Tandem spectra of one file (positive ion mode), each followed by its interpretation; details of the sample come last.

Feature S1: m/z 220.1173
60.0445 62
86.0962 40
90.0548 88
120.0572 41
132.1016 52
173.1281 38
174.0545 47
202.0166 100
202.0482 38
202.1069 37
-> Tentative composition C9H18NO5+. Confidence 0.86. Elutes at 0.5 min.
Fragment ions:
202.1069: C9H16NO4+
132.1016: C6H14NO2+
120.0572: C8H8O+•
90.0548: C3H8NO2+
86.0962: C5H12N+
60.0445: C2H6NO+

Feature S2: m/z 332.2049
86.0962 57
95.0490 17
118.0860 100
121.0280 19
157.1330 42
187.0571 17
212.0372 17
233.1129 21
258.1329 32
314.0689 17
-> Tentative composition C16H30NO6+. This scan alone may not settle the call. Confidence 0.76. Elutes at 0.5 min.
Fragment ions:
258.1329: C12H20NO5+
121.0280: C7H5O2+
118.0860: C5H12NO2+
95.0490: C6H7O+
86.0962: C5H12N+

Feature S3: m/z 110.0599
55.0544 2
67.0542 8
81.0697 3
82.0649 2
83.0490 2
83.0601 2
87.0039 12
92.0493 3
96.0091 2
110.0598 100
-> C6H8NO+; most likely C6H7NO as [M+H]+. No structure assigned. Confidence 0.89. Elutes at 0.3 min.
Ranked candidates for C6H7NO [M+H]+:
2-aminophenol, Nc1ccccc1O: 0.05
2-methyl-4-oxopent-2-enenitrile, CC(=O)C=C(C)C#N: 0.04
3-oxocyclopentanecarbonitrile, N#CC1CCC(=O)C1: 0.03
something else: 0.88
Fragment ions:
110.0598: C6H8NO+ precursor
92.0493: C6H6N+
83.0490: C5H7O+
82.0649: C5H8N+
67.0542: C5H7+
55.0544: C4H7+

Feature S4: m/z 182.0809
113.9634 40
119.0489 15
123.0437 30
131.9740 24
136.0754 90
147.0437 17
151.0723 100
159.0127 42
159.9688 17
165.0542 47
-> The ion is C9H12NO3+. Much of the strong signal is not assigned to this ion. Elutes at 0.4 min.

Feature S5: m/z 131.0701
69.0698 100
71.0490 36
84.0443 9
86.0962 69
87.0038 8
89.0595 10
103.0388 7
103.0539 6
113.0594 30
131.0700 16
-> Losses from the precursor: H2O to 113.0594, C2H4O2 to 71.0490. Small ions: 113.0594 C6H9O2+, 103.0388 C4H7O3+, 89.0595 C4H9O2+, 84.0443 C4H6NO+, 71.0490 C4H7O+, 69.0698 C5H9+. Elutes at 0.5 min.

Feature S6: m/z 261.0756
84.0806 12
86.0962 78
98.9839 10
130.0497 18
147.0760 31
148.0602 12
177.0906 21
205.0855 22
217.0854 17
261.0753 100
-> Losses from the precursor: CO2 to 217.0854. Small ions: 147.0760 C5H11N2O3+, 130.0497 C5H8NO3+, 86.0962 C5H12N+, 84.0806 C5H10N+. Often a marker: 86.0962 (leucine or isoleucine immonium), 84.0806 (lysine or pipecolate immonium); isomers are possible. Elutes at 0.4 min.

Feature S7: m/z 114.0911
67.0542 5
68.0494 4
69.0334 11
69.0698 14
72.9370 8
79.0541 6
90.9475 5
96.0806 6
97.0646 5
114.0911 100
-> The ion is C6H12NO+. Confidence 1.00. Elutes at 0.5 min.
Ranked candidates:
Aminocaproic acid, NCCCCCC(=O)O as [M+H-H2O]+: 0.30
Caprolactam, OC1=NCCCCC1 as [M+H]+: 0.18
5-amino-3-methylpentanoic acid, CC(CCN)CC(=O)O as [M+H-H2O]+: 0.04
something else: 0.48
Fragment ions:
114.0911: C6H12NO+ precursor
97.0646: C6H9O+
96.0806: C6H10N+
79.0541: C6H7+
69.0698: C5H9+
69.0334: C4H5O+
68.0494: C4H6N+
67.0542: C5H7+

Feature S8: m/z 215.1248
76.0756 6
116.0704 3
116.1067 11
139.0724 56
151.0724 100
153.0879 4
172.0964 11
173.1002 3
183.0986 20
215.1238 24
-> [M+H]+ of C7H14N6O2; best candidate, uncertain: 2-N,4-N-bis(methoxymethyl)-1,3,5-triazine-2,4,6-triamine, COCNc1nc(N)nc(NCOC)n1. Class: Triazines. Confidence 0.67. Elutes at 0.4 min.
Ranked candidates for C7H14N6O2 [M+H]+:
2-N,4-N-bis(methoxymethyl)-1,3,5-triazine-2,4,6-triamine, COCNc1nc(N)nc(NCOC)n1: 0.67
2-N,2-N-bis(methoxymethyl)-1,3,5-triazine-2,4,6-triamine, COCN(COC)c1nc(N)nc(N)n1: 0.10
something else: 0.23
Fragment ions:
215.1238: C7H15N6O2+ precursor
183.0986: C6H11N6O+
76.0756: C3H10NO+

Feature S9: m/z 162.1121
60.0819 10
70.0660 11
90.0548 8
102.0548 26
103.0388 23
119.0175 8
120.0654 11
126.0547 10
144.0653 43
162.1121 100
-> The ion is C7H16NO3+. This scan alone may not settle the call. Elutes at 0.3 min.

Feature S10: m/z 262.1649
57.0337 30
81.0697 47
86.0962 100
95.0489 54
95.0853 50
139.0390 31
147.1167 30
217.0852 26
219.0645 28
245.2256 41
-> Tentative composition C12H24NO5+. This scan alone may not settle the call. Confidence 0.61. Elutes at 0.5 min.
Fragment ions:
147.1167: C11H15+
139.0390: C7H7O3+
95.0853: C7H11+
95.0489: C6H7O+
86.0962: C5H12N+
81.0697: C6H9+
57.0337: C3H5O+

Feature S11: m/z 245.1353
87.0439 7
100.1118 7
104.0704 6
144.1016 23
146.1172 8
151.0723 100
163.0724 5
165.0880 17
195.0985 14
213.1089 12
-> Tentative composition C8H17N6O3+. This scan alone may not settle the call. Confidence 0.63. Elutes at 0.5 min.
Ranked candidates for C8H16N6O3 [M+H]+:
COCNc1nc(NCO)nc(NCOC)n1: 0.21
COCN(COC)c1nc(N)nc(NCO)n1: 0.10
something else: 0.69
Fragment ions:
213.1089: C7H13N6O2+
195.0985: C7H11N6O+
165.0880: C6H9N6+
163.0724: C6H7N6+
104.0704: C4H10NO2+
87.0439: C4H7O2+

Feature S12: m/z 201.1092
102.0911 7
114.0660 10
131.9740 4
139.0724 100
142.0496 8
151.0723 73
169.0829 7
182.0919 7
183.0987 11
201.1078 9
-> C6H13N6O2+; most likely C6H12N6O2 as [M+H]+. No structure assigned. This scan alone may not settle the call. Confidence 0.76. Elutes at 0.4 min.
Ranked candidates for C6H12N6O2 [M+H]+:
COCNc1nc(N)nc(NCO)n1: 0.17
something else: 0.83
Fragment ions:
201.1078: C6H13N6O2+ precursor
183.0987: C6H11N6O+
114.0660: C4H8N3O+

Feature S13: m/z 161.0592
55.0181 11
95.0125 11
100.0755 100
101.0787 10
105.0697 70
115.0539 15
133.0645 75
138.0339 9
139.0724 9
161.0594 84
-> Tentative composition C10H9O2+. Confidence 0.81. Elutes at 0.5 min.
Fragment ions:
161.0594: C10H9O2+ precursor
133.0645: C9H9O+
115.0539: C9H7+
105.0697: C8H9+
95.0125: C5H3O2+
55.0181: C3H3O+

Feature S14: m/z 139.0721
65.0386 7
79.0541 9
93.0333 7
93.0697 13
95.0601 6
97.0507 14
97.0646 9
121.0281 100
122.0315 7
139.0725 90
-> The ion is C4H7N6+. This scan alone may not settle the call. Elutes at 0.4 min.

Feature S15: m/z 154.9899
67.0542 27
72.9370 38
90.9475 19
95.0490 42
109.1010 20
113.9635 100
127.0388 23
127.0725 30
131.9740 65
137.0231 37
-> Probably not a sample metabolite as such: iron adduct ion, FeC4H7N2O+. This scan alone may not settle the call. Confidence 0.91. Elutes at 0.4 min.

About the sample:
Organism: Alternaria
Mass spectrometer: Q Exactive
Time: 3 weeks
Material: fungal culture extract
Method: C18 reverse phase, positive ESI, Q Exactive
Extract: ethyl acetate
Dataset: Chemical and Genetic Fungal Diversity
MassIVE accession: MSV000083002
